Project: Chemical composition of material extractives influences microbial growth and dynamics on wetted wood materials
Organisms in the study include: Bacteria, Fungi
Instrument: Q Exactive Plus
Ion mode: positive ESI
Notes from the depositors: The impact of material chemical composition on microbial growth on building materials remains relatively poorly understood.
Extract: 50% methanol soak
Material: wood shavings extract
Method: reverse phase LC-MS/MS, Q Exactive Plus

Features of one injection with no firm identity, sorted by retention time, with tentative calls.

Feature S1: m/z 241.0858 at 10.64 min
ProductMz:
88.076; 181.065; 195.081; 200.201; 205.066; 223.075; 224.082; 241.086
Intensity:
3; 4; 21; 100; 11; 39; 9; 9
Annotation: C15H13O3+; most likely C15H12O3 as [M+H]+. No structure assigned. Some main peaks are unassigned, so the spectrum may be mixed.

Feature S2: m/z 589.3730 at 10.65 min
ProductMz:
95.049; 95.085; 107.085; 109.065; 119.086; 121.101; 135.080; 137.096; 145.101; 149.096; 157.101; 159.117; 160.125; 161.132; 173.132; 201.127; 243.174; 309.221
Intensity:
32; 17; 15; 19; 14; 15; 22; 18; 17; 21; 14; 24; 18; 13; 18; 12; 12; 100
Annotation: C34H53O8+; most likely C34H52O8 as [M+H]+. No structure assigned. Confidence 0.71.
Peak formulas, by exact mass: m/z 95.049 C6H7O+ | m/z 95.085 C7H11+ | m/z 107.085 C8H11+ | m/z 109.065 C7H9O+ | m/z 119.086 C9H11+ | m/z 121.101 C9H13+ | m/z 135.080 C9H11O+ | m/z 137.096 C9H13O+ | m/z 145.101 C11H13+ | m/z 149.096 C10H13O+ | m/z 157.101 C12H13+ | m/z 159.117 C12H15+ | m/z 160.125 C12H16+• | m/z 161.132 C12H17+ | m/z 173.132 C13H17+ | m/z 201.127 C14H17O+ | m/z 243.174 C17H23O+ | m/z 309.221 C22H29O+

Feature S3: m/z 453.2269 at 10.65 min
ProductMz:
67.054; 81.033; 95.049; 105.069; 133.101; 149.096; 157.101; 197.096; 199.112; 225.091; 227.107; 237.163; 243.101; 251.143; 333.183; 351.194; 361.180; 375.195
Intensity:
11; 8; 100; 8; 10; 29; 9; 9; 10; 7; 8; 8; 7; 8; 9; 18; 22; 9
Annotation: Best ion formula, uncertain: C27H33O6+. Confidence 0.80.
Peak formulas, by exact mass: m/z 67.054 C5H7+ | m/z 81.033 C5H5O+ | m/z 95.049 C6H7O+ | m/z 105.069 C8H9+ | m/z 133.101 C10H13+ | m/z 149.096 C10H13O+ | m/z 157.101 C12H13+ | m/z 197.096 C14H13O+ | m/z 199.112 C14H15O+ | m/z 225.091 C15H13O2+ | m/z 227.107 C15H15O2+ | m/z 237.163 C18H21+ | m/z 243.101 C15H15O3+ | m/z 251.143 C18H19O+ | m/z 333.183 C23H25O2+ | m/z 351.194 C23H27O3+ | m/z 361.180 C24H25O3+ (loss of C3H8O3) | m/z 375.195 C25H27O3+ (loss of C2H6O3)

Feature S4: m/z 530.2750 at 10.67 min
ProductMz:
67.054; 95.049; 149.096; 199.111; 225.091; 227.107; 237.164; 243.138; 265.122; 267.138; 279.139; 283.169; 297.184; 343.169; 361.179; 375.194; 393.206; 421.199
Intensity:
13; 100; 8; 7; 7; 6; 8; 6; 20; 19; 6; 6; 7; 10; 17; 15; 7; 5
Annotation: Best ion formula, uncertain: C29H40NO8+. This ion alone may not settle the call. Confidence 0.74.
Peak formulas, by exact mass: m/z 67.054 C5H7+ | m/z 95.049 C6H7O+ | m/z 149.096 C10H13O+ | m/z 199.111 C14H15O+ | m/z 225.091 C15H13O2+ | m/z 227.107 C15H15O2+ | m/z 237.164 C18H21+ | m/z 243.138 C16H19O2+ | m/z 265.122 C18H17O2+ | m/z 267.138 C18H19O2+ | m/z 279.139 C19H19O2+ | m/z 283.169 C19H23O2+ | m/z 297.184 C20H25O2+ | m/z 393.206 C25H29O4+ | m/z 421.199 C26H29O5+

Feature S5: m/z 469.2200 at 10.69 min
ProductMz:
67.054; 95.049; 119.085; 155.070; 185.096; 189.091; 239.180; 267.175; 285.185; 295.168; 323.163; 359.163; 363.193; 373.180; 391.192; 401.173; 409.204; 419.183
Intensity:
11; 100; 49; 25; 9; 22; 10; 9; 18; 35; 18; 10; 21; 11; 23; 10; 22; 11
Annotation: Precursor loses C6H10O4 to 323.163. Candidate ion formulas, none certain: C27H33O7+, score 0.76; C25H34NaO7+, score 0.23. Under C27H33O7+: peaks explained: 419.183 C26H27O5+, 401.173 C26H25O4+, 391.192 C25H27O4+, 373.180 C25H25O3+, 363.193 C24H27O3+, 359.163 C24H23O3+, 323.163 C21H23O3+, 295.168 C20H23O2+, 285.185 C19H25O2+, 267.175 C19H23O+, 239.180 C18H23+, 189.091 C12H13O2+, 185.096 C13H13O+, 155.070 C8H11O3+, 119.085 C9H11+, 95.049 C6H7O+, 67.054 C5H7+. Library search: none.

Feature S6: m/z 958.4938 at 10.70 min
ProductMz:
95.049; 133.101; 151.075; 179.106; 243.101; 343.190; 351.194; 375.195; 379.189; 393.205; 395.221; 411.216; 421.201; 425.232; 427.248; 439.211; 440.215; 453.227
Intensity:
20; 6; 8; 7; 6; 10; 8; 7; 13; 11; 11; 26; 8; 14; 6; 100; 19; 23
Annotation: [2M+NH4]+ of C27H34O7; a weak lead is Methyl angolensate, C=C1C2CCC3(C)C(c4ccoc4)OC(=O)CC13OC1CC(=O)C(C)(C)C(CC(=O)OC)C12C or something close to it. This ion alone may not settle the call. Confidence 0.69.
Peak formulas, by exact mass: m/z 95.049 C6H7O+ | m/z 133.101 C10H13+ | m/z 151.075 C9H11O2+ | m/z 179.106 C11H15O2+ | m/z 243.101 C15H15O3+ | m/z 343.190 C21H27O4+ | m/z 351.194 C23H27O3+ | m/z 375.195 C25H27O3+ | m/z 379.189 C24H27O4+ | m/z 393.205 C25H29O4+ | m/z 395.221 C25H31O4+ | m/z 411.216 C25H31O5+ | m/z 421.201 C26H29O5+ | m/z 425.232 C26H33O5+ | m/z 427.248 C26H35O5+ | m/z 439.211 C26H31O6+ | m/z 453.227 C27H33O6+

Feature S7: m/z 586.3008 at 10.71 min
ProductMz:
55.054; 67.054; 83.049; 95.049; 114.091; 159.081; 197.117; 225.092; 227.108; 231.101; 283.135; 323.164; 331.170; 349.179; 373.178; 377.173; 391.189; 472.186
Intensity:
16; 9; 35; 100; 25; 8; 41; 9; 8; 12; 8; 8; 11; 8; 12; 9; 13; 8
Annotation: Fragments with one fitting formula: 83.049 C5H7O+, 67.054 C5H7+, 55.054 C4H7+. No confident formula. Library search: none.

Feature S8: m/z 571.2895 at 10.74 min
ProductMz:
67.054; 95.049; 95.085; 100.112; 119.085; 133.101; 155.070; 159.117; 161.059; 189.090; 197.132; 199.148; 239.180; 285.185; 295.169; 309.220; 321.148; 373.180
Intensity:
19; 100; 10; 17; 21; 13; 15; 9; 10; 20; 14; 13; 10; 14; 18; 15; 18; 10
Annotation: Best ion formula, uncertain: C32H43O9+. Confidence 0.81.
Peak formulas, by exact mass: m/z 67.054 C5H7+ | m/z 95.049 C6H7O+ | m/z 95.085 C7H11+ | m/z 119.085 C9H11+ | m/z 133.101 C10H13+ | m/z 155.070 C8H11O3+ | m/z 159.117 C12H15+ | m/z 161.059 C10H9O2+ | m/z 189.090 C12H13O2+ | m/z 197.132 C15H17+ | m/z 199.148 C15H19+ | m/z 239.180 C18H23+ | m/z 285.185 C19H25O2+ | m/z 295.169 C20H23O2+ | m/z 309.220 C22H29O+ | m/z 321.148 C21H21O3+

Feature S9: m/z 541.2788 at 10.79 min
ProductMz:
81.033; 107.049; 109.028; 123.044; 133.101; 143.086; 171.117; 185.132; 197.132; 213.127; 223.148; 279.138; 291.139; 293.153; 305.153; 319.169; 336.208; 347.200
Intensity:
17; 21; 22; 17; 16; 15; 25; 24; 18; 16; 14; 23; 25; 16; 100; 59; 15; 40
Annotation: Best ion formula, uncertain: C31H41O8+. Confidence 0.60.
Candidates for C31H40O8 [M+H]+, with the chance of each: 19% Calbistrin A, CC(C=CC=C(C)C(O)C(C)C(=O)OC1CC(C)C=C2C=CC3(C)OC(O)CC(=O)C3(C)C21)=CC=CC(=O)O | 81% none of these
Peak formulas, by exact mass: m/z 81.033 C5H5O+ | m/z 107.049 C7H7O+ | m/z 109.028 C6H5O2+ | m/z 123.044 C7H7O2+ | m/z 133.101 C10H13+ | m/z 143.086 C11H11+ | m/z 171.117 C13H15+ | m/z 185.132 C14H17+ | m/z 197.132 C15H17+ | m/z 213.127 C15H17O+ | m/z 223.148 C17H19+ | m/z 279.138 C19H19O2+ | m/z 293.153 C20H21O2+ | m/z 305.153 C21H21O2+ | m/z 319.169 C22H23O2+ | m/z 336.208 C23H28O2+• | m/z 347.200 C24H27O2+

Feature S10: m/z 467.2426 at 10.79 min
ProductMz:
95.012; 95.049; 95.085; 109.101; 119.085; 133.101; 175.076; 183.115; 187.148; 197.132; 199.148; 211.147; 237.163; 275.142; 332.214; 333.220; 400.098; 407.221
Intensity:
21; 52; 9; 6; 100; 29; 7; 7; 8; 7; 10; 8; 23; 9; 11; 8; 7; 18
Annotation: Best ion formula, uncertain: C28H35O6+. Confidence 0.63.
Candidates for C28H36O7 [M+H-H2O]+, with the chance of each: 15% Dihydrogedunin, CC(=O)OC1CC2C(C)(C)C(=O)CCC2(C)C2CCC3(C)C(c4ccoc4)OC(=O)C4OC43C12C | 4% Gedunol, CC(=O)OC1CC2C(C)(C)C(O)C=CC2(C)C2CCC3(C)C(c4ccoc4)OC(=O)C4OC43C12C | 81% none of these
Peak formulas, by exact mass: m/z 95.012 C5H3O2+ | m/z 95.049 C6H7O+ | m/z 95.085 C7H11+ | m/z 109.101 C8H13+ | m/z 119.085 C9H11+ | m/z 133.101 C10H13+ | m/z 175.076 C11H11O2+ | m/z 187.148 C14H19+ | m/z 197.132 C15H17+ | m/z 199.148 C15H19+ | m/z 211.147 C16H19+ | m/z 237.163 C18H21+ | m/z 275.142 C20H19O+ | m/z 332.214 C24H28O+• | m/z 333.220 C24H29O+ | m/z 407.221 C26H31O4+ (loss of C2H4O2)

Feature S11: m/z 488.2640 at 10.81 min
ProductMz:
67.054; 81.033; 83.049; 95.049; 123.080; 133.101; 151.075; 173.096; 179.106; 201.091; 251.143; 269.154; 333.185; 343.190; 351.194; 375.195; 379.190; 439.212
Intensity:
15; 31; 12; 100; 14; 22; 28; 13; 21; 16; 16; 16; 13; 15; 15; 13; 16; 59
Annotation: [M+NH4]+ of C27H34O7; a weak lead is Methyl angolensate, C=C1C2CCC3(C)C(c4ccoc4)OC(=O)CC13OC1CC(=O)C(C)(C)C(CC(=O)OC)C12C or something close to it. Class: Prenol lipids. Confidence 0.51.
Peak formulas, by exact mass: m/z 67.054 C5H7+ | m/z 81.033 C5H5O+ | m/z 83.049 C5H7O+ | m/z 95.049 C6H7O+ | m/z 123.080 C8H11O+ | m/z 133.101 C10H13+ | m/z 151.075 C9H11O2+ | m/z 173.096 C12H13O+ | m/z 179.106 C11H15O2+ | m/z 201.091 C13H13O2+ | m/z 251.143 C18H19O+ | m/z 269.154 C18H21O2+ | m/z 343.190 C21H27O4+ | m/z 351.194 C23H27O3+ | m/z 375.195 C25H27O3+ | m/z 379.190 C24H27O4+ | m/z 439.212 C26H31O6+ (loss of CH7NO)

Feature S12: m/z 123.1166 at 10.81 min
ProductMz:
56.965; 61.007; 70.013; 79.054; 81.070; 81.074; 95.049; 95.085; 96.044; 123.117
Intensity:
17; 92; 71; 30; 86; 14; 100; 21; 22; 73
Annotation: Best ion formula, uncertain: C9H15+. May be an in-source fragment.

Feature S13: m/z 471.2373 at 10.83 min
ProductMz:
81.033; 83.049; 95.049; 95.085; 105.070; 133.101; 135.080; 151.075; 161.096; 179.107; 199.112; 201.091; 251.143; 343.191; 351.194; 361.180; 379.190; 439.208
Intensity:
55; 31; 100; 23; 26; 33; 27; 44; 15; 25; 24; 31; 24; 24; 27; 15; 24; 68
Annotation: [M+H]+ of C27H34O7; probably Methyl angolensate, C=C1C2CCC3(C)C(c4ccoc4)OC(=O)CC13OC1CC(=O)C(C)(C)C(CC(=O)OC)C12C or a near isomer. Confidence 0.73.
Candidates for C27H34O7 [M+H]+, with the chance of each: 11% Methyl angolensate, C=C1C2CCC3(C)C(c4ccoc4)OC(=O)CC13OC1CC(=O)C(C)(C)C(CC(=O)OC)C12C | 89% none of these
Peak formulas, by exact mass: m/z 81.033 C5H5O+ | m/z 83.049 C5H7O+ | m/z 95.049 C6H7O+ | m/z 95.085 C7H11+ | m/z 105.070 C8H9+ | m/z 133.101 C10H13+ | m/z 135.080 C9H11O+ | m/z 151.075 C9H11O2+ | m/z 161.096 C11H13O+ | m/z 179.107 C11H15O2+ | m/z 199.112 C14H15O+ | m/z 201.091 C13H13O2+ | m/z 251.143 C18H19O+ | m/z 343.191 C21H27O4+ | m/z 351.194 C23H27O3+ | m/z 361.180 C24H25O3+ | m/z 379.190 C24H27O4+ (loss of C3H8O3)

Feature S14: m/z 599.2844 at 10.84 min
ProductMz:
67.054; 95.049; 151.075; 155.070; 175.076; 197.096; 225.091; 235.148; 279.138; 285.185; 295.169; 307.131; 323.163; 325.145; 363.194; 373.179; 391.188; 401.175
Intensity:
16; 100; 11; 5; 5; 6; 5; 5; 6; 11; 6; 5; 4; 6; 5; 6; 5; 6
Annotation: Best ion formula, uncertain: C33H43O10+. Confidence 0.58.
Peak formulas, by exact mass: m/z 67.054 C5H7+ | m/z 95.049 C6H7O+ | m/z 151.075 C9H11O2+ | m/z 155.070 C8H11O3+ | m/z 175.076 C11H11O2+ | m/z 197.096 C14H13O+ | m/z 225.091 C15H13O2+ | m/z 235.148 C18H19+ | m/z 279.138 C19H19O2+ | m/z 285.185 C19H25O2+ | m/z 295.169 C20H23O2+ | m/z 307.131 C20H19O3+ | m/z 323.163 C21H23O3+ | m/z 325.145 C20H21O4+ | m/z 363.194 C24H27O3+ | m/z 373.179 C25H25O3+ | m/z 391.188 C25H27O4+

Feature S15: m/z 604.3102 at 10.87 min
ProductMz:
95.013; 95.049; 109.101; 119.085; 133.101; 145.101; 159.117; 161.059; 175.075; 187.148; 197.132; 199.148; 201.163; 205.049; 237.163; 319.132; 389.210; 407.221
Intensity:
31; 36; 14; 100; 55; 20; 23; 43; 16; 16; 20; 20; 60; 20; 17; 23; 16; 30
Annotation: [M+NH4]+ of C32H42O10; probably Khivorin, CC(=O)OC1CC(OC(C)=O)C2(C)C(CC(OC(C)=O)C3(C)C2CCC2(C)C(c4ccoc4)OC(=O)C4OC423)C1(C)C or a near isomer. Class: Prenol lipids. Confidence 0.87.
Candidates for C32H42O10 [M+NH4]+, with the chance of each: 33% Khivorin, CC(=O)OC1CC(OC(C)=O)C2(C)C(CC(OC(C)=O)C3(C)C2CCC2(C)C(c4ccoc4)OC(=O)C4OC423)C1(C)C | 67% none of these
Peak formulas, by exact mass: m/z 95.013 C5H3O2+ | m/z 95.049 C6H7O+ | m/z 109.101 C8H13+ | m/z 119.085 C9H11+ | m/z 133.101 C10H13+ | m/z 145.101 C11H13+ | m/z 159.117 C12H15+ | m/z 161.059 C10H9O2+ | m/z 175.075 C11H11O2+ | m/z 187.148 C14H19+ | m/z 197.132 C15H17+ | m/z 199.148 C15H19+ | m/z 201.163 C15H21+ | m/z 205.049 C11H9O4+ | m/z 237.163 C18H21+ | m/z 319.132 C21H19O3+ | m/z 407.221 C26H31O4+
